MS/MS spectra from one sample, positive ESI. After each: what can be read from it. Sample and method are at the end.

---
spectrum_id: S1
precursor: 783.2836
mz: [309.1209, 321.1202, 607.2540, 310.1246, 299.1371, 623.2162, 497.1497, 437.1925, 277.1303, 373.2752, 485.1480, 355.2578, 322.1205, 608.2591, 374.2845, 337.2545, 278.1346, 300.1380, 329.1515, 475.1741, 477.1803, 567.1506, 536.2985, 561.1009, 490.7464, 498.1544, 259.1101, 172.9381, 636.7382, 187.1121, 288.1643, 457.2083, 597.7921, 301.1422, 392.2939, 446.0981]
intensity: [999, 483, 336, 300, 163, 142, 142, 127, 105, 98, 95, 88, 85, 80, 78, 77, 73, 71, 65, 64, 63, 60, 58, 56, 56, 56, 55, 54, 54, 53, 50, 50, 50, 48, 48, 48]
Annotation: Best ion formula, uncertain: C39H44N4NaO12+. Class: Tetrapyrroles and derivatives. Confidence 0.56. RT 288 s.
Chance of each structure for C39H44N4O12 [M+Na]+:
  Bilirubin glucuronide, C=CC1=C(C)C(=Cc2[nH]c(Cc3[nH]c(C=C4NC(=O)C(C)=C4C=C)c(C)c3CCC(=O)O)c(CCC(=O)OC3OC(C(=O)O)C(O)C(O)C3O)c2C)NC1=O (0.21)
  mono(glucosyluronic acid)bilirubin, C=CC1=C(C)C(=Cc2[nH]c(Cc3[nH]c(C=C4NC(=O)C(C)=C4C=C)c(C)c3CCC(=O)OC3OC(C(=O)O)C(O)C(O)C3O)c(CCC(=O)O)c2C)NC1=O (0.10)
  C=CC1=C(C)C(=Cc2[nH]c(Cc3[nH]c(C=C4NC(=O)C(C)=C4C=C)c(C)c3CCC(=O)O)c(CCC(=O)OC3C(O)OC(C(=O)O)C(O)C3O)c2C)NC1=O (0.03)
  not listed (0.66)
Fragment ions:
  374.2845 C27H36N+
  187.1121 C13H15O+

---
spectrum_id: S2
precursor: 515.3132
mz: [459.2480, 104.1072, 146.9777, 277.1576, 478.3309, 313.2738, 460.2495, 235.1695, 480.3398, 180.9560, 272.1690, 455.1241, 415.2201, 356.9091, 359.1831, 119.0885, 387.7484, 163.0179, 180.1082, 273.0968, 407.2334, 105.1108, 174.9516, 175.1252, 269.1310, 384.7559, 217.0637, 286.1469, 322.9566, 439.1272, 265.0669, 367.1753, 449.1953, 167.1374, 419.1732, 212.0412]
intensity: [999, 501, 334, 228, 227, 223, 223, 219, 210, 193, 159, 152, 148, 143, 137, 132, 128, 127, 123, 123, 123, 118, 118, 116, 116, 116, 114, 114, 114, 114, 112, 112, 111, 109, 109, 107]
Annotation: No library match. No formula scored well. Precursor loses C4H8 to 459.2480. Small ions: 104.1072 C5H14NO+. Commonly read as 104.1072 (choline), though other structures fit. RT 381 s.

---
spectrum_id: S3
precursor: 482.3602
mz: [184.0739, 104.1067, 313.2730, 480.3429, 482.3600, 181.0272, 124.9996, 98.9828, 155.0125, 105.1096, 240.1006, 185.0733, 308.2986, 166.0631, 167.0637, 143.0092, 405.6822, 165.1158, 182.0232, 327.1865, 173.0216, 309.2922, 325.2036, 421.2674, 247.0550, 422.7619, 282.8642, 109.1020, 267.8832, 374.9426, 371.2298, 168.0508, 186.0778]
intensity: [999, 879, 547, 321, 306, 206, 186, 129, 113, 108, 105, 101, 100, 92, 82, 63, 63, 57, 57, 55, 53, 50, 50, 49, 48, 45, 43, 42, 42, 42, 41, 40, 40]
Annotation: Tentatively the lipid PC O-16:0 (C24H52NO6P, [M+H]+). Confidence 0.62. RT 400 s.
Fragment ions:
  482.3600 precursor
  313.2730 C19H37O3+
  166.0631 C5H13NO3P+
  143.0092 C2H8O5P+
  124.9996 C2H6O4P+
  109.1020 C8H13+
  104.1067 C5H14NO+
  98.9828 H4O4P+

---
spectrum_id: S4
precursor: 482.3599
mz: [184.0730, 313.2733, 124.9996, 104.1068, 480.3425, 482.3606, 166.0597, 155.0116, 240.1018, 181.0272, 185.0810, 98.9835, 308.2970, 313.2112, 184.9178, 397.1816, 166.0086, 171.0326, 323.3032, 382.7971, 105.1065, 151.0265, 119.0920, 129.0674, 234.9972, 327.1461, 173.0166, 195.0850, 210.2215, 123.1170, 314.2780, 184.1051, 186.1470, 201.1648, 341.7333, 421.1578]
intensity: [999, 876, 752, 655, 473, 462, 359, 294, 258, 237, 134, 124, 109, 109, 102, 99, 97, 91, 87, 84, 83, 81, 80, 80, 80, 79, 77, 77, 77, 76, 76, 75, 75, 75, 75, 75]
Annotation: Tentatively the lipid PC O-16:0 (C24H52NO6P, [M+H]+). This scan alone may not settle the call. Confidence 0.61. RT 401 s.
Fragment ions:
  482.3606 precursor
  313.2733 C19H37O3+
  313.2112 C14H34O5P+
  210.2215 C14H28N+
  186.1470 C10H20NO2+
  184.0730 C5H15NO4P+
  124.9996 C2H6O4P+
  123.1170 C9H15+
  104.1068 C5H14NO+
  98.9835 H4O4P+

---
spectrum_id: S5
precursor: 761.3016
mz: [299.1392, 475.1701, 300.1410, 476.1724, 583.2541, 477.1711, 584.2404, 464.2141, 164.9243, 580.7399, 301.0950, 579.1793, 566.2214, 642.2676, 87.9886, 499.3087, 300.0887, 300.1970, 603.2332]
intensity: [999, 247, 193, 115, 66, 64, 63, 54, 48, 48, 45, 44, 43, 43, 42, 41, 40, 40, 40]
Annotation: Best ion formula, uncertain: C39H45N4O12+. Class: Tetrapyrroles and derivatives. Confidence 0.54. RT 266 s.
Chance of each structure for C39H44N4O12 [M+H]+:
  Bilirubin glucuronide, C=CC1=C(C)C(=Cc2[nH]c(Cc3[nH]c(C=C4NC(=O)C(C)=C4C=C)c(C)c3CCC(=O)O)c(CCC(=O)OC3OC(C(=O)O)C(O)C(O)C3O)c2C)NC1=O (0.23)
  mono(glucosyluronic acid)bilirubin, C=CC1=C(C)C(=Cc2[nH]c(Cc3[nH]c(C=C4NC(=O)C(C)=C4C=C)c(C)c3CCC(=O)OC3OC(C(=O)O)C(O)C(O)C3O)c(CCC(=O)O)c2C)NC1=O (0.10)
  C=CC1=C(C)C(=Cc2[nH]c(Cc3[nH]c(C=C4NC(=O)C(C)=C4C=C)c(C)c3CCC(=O)O)c(CCC(=O)OC3C(O)OC(C(=O)O)C(O)C3O)c2C)NC1=O (0.04)
  not listed (0.63)
Fragment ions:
  566.2214 C27H36NO12+
  301.0950 C19H13N2O2+
  300.1970 C19H26NO2+
  299.1392 C17H19N2O3+

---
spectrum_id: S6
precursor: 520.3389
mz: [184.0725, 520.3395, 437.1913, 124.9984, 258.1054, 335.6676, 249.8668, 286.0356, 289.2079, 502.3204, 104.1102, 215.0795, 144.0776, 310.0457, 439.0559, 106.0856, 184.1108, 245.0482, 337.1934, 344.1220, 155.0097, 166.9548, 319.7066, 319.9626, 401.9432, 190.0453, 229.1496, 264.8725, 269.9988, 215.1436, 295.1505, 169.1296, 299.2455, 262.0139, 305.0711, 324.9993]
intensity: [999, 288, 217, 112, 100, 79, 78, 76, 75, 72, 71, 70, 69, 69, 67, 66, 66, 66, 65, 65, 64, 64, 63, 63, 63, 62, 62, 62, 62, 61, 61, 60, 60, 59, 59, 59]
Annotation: Tentatively the lipid LPC 18:2 (C26H50NO7P, [M+H]+). Confidence 0.59. RT 360 s.
Fragment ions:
  520.3395 precursor
  215.1436 C15H19O+
  184.1108 C13H14N+
  184.0725 C5H15NO4P+
  155.0097 C3H8O5P+
  124.9984 C2H6O4P+
  106.0856 C4H12NO2+

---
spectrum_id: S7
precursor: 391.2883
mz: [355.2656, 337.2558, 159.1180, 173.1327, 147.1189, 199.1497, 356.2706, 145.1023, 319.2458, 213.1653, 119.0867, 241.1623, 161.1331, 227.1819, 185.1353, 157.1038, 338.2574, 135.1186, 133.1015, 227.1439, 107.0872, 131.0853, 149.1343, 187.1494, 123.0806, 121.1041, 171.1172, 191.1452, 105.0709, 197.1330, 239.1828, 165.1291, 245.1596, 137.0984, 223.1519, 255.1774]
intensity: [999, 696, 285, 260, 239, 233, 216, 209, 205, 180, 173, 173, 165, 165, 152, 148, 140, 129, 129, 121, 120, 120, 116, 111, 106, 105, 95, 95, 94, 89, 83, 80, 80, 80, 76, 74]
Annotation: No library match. Candidate ion formulas, none certain: C21H43O4S+, score 0.22. Precursor loses 2 H2O to 355.2656, 3 H2O to 337.2558. Small ions: 173.1327 C13H17+, 171.1172 C13H15+, 161.1331 C12H17+, 133.1015 C10H13+, 131.0853 C10H11+, 123.0806 C8H11O+. RT 285 s.

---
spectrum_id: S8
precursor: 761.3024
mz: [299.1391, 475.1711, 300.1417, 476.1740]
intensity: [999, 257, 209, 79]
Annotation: Tentatively Bilirubin glucuronide, C=CC1=C(C)C(=Cc2[nH]c(Cc3[nH]c(C=C4NC(=O)C(C)=C4C=C)c(C)c3CCC(=O)O)c(CCC(=O)OC3OC(C(=O)O)C(O)C(O)C3O)c2C)NC1=O or a related isomer (C39H44N4O12, [M+H]+). Class: Tetrapyrroles and derivatives. Confidence 0.53. RT 275 s.
Chance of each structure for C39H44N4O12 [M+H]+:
  Bilirubin glucuronide, C=CC1=C(C)C(=Cc2[nH]c(Cc3[nH]c(C=C4NC(=O)C(C)=C4C=C)c(C)c3CCC(=O)O)c(CCC(=O)OC3OC(C(=O)O)C(O)C(O)C3O)c2C)NC1=O (0.23)
  mono(glucosyluronic acid)bilirubin, C=CC1=C(C)C(=Cc2[nH]c(Cc3[nH]c(C=C4NC(=O)C(C)=C4C=C)c(C)c3CCC(=O)OC3OC(C(=O)O)C(O)C(O)C3O)c(CCC(=O)O)c2C)NC1=O (0.21)
  C=CC1=C(C)C(=Cc2[nH]c(Cc3[nH]c(C=C4NC(=O)C(C)=C4C=C)c(C)c3CCC(=O)O)c(CCC(=O)OC3C(O)C(O)OC(C(=O)O)C3O)c2C)NC1=O (0.03)
  C=CC1=C(C)C(=Cc2[nH]c(Cc3[nH]c(C=C4NC(=O)C(C)=C4C=C)c(C)c3CCC(=O)O)c(CCC(=O)OC3C(O)OC(C(=O)O)C(O)C3O)c2C)NC1=O (0.03)
  not listed (0.50)
Fragment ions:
  299.1391 C17H19N2O3+

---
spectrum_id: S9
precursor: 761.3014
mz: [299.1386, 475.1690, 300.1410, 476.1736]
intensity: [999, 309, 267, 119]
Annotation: Tentatively Bilirubin glucuronide, C=CC1=C(C)C(=Cc2[nH]c(Cc3[nH]c(C=C4NC(=O)C(C)=C4C=C)c(C)c3CCC(=O)O)c(CCC(=O)OC3OC(C(=O)O)C(O)C(O)C3O)c2C)NC1=O or a related isomer (C39H44N4O12, [M+H]+). Class: Tetrapyrroles and derivatives. Confidence 0.52. RT 267 s.
Chance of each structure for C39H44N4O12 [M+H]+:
  Bilirubin glucuronide, C=CC1=C(C)C(=Cc2[nH]c(Cc3[nH]c(C=C4NC(=O)C(C)=C4C=C)c(C)c3CCC(=O)O)c(CCC(=O)OC3OC(C(=O)O)C(O)C(O)C3O)c2C)NC1=O (0.23)
  mono(glucosyluronic acid)bilirubin, C=CC1=C(C)C(=Cc2[nH]c(Cc3[nH]c(C=C4NC(=O)C(C)=C4C=C)c(C)c3CCC(=O)OC3OC(C(=O)O)C(O)C(O)C3O)c(CCC(=O)O)c2C)NC1=O (0.21)
  C=CC1=C(C)C(=Cc2[nH]c(Cc3[nH]c(C=C4NC(=O)C(C)=C4C=C)c(C)c3CCC(=O)O)c(CCC(=O)OC3C(O)C(O)OC(C(=O)O)C3O)c2C)NC1=O (0.03)
  C=CC1=C(C)C(=Cc2[nH]c(Cc3[nH]c(C=C4NC(=O)C(C)=C4C=C)c(C)c3CCC(=O)O)c(CCC(=O)OC3C(O)OC(C(=O)O)C(O)C3O)c2C)NC1=O (0.03)
  not listed (0.50)
Fragment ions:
  299.1386 C17H19N2O3+

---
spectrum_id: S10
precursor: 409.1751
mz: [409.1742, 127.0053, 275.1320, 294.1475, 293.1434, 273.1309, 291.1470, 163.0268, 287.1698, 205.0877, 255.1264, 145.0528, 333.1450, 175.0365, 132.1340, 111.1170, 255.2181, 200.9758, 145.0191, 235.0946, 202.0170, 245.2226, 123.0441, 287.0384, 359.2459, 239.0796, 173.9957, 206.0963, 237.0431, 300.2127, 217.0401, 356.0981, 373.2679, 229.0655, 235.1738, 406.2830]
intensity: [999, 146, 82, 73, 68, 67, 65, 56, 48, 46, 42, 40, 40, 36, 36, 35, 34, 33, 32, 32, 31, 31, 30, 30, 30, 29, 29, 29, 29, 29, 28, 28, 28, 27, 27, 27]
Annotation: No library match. No formula scored well. Precursor loses C8H13NO5 to 206.0963. Small ions: 111.1170 C8H15+. RT 295 s.

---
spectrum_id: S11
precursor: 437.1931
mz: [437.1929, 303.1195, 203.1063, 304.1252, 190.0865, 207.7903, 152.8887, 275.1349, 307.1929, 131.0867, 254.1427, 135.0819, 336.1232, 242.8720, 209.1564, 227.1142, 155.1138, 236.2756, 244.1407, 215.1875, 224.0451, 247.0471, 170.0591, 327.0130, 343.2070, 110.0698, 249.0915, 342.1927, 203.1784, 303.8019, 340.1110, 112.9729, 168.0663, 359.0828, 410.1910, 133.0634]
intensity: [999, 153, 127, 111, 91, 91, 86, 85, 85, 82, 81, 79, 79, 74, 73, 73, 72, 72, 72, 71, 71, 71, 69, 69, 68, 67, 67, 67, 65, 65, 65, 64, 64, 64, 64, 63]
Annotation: The ion is C24H30NaO6+. This ion alone may not settle the call. RT 272 s.

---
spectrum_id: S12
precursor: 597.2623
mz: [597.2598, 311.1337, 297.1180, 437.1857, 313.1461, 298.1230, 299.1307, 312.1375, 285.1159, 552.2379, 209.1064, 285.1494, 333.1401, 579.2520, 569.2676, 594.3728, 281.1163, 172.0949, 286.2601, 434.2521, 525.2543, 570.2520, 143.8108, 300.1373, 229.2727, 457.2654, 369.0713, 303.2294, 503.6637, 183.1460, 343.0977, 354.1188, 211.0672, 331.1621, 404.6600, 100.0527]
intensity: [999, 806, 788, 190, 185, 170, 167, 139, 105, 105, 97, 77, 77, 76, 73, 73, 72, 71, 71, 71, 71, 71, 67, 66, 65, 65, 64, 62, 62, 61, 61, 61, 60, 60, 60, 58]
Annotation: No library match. Candidate ion formulas, none certain: C28H41N2O12+, score 0.17. Precursor loses CH3NO to 552.2379. RT 299 s.

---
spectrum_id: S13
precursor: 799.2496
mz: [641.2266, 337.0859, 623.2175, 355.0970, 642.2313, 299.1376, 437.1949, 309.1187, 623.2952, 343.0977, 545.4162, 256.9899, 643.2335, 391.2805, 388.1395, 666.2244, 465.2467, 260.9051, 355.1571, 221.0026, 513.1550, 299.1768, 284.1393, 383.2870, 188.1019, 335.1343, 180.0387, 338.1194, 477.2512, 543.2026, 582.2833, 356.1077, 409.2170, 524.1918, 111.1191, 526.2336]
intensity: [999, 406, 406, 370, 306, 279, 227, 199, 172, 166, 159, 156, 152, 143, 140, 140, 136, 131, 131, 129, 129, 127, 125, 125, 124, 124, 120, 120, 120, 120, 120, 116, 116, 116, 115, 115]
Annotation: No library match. No formula scored well. Precursor loses C6H8O6 to 623.2175. RT 290 s.

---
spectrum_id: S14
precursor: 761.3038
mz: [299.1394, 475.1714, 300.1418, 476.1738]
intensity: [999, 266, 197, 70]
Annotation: Tentatively Bilirubin glucuronide, C=CC1=C(C)C(=Cc2[nH]c(Cc3[nH]c(C=C4NC(=O)C(C)=C4C=C)c(C)c3CCC(=O)O)c(CCC(=O)OC3OC(C(=O)O)C(O)C(O)C3O)c2C)NC1=O or a related isomer (C39H44N4O12, [M+H]+). Class: Tetrapyrroles and derivatives. Confidence 0.53. RT 277 s.
Chance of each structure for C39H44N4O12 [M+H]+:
  Bilirubin glucuronide, C=CC1=C(C)C(=Cc2[nH]c(Cc3[nH]c(C=C4NC(=O)C(C)=C4C=C)c(C)c3CCC(=O)O)c(CCC(=O)OC3OC(C(=O)O)C(O)C(O)C3O)c2C)NC1=O (0.23)
  mono(glucosyluronic acid)bilirubin, C=CC1=C(C)C(=Cc2[nH]c(Cc3[nH]c(C=C4NC(=O)C(C)=C4C=C)c(C)c3CCC(=O)OC3OC(C(=O)O)C(O)C(O)C3O)c(CCC(=O)O)c2C)NC1=O (0.21)
  C=CC1=C(C)C(=Cc2[nH]c(Cc3[nH]c(C=C4NC(=O)C(C)=C4C=C)c(C)c3CCC(=O)O)c(CCC(=O)OC3C(O)C(O)OC(C(=O)O)C3O)c2C)NC1=O (0.03)
  C=CC1=C(C)C(=Cc2[nH]c(Cc3[nH]c(C=C4NC(=O)C(C)=C4C=C)c(C)c3CCC(=O)O)c(CCC(=O)OC3C(O)OC(C(=O)O)C(O)C3O)c2C)NC1=O (0.03)
  not listed (0.50)
Fragment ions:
  299.1394 C17H19N2O3+

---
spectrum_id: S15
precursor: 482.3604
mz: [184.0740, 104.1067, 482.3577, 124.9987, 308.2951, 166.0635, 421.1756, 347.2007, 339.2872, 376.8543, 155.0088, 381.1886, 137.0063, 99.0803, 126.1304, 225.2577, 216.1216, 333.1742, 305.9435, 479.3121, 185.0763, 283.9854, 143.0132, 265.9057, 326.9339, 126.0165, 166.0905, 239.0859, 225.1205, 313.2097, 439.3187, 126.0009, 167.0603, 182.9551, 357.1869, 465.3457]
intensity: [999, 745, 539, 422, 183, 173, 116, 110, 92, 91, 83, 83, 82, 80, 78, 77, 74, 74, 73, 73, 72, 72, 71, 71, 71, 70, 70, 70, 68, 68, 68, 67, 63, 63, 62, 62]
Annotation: The ion is C24H53NO6P+. This scan alone may not settle the call. RT 394 s.

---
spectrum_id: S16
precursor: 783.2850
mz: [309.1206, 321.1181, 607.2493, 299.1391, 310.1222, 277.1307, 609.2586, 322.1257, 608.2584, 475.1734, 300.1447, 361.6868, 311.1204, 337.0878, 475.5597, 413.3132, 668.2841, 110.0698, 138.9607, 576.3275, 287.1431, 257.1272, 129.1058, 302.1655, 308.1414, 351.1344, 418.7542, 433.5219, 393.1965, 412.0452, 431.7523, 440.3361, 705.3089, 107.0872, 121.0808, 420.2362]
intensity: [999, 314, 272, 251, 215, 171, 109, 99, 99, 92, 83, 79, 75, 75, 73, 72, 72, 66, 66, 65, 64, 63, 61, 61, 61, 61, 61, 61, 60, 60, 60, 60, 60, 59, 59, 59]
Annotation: Tentatively Bilirubin glucuronide, C=CC1=C(C)C(=Cc2[nH]c(Cc3[nH]c(C=C4NC(=O)C(C)=C4C=C)c(C)c3CCC(=O)O)c(CCC(=O)OC3OC(C(=O)O)C(O)C(O)C3O)c2C)NC1=O or a related isomer (C39H44N4O12, [M+Na]+). Class: Tetrapyrroles and derivatives. This ion alone may not settle the call. Confidence 0.52. RT 278 s.

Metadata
Species: Homo sapiens
Instrument: maXis
Preparation in this study: C18 reversed-phase LC-MS/MS, positive polarity, maXis instrument.
Sample metadata: clinical group: inflammatory bowel disease; material: stool; method: C18 LC-MS/MS, positive mode, maXis
Dataset: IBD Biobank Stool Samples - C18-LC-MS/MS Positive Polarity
